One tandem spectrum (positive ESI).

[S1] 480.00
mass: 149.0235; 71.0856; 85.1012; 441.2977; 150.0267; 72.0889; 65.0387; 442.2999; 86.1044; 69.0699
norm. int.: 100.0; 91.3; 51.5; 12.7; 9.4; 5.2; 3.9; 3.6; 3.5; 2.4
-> Likely inorganic or metal-containing ion. A better scan would help confirm this. RT 1335 s.

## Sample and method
Study organism: Water
Material: drinking water passive sampler extract
Method: in-house method, reversed-phase LC-HRMS
Accession: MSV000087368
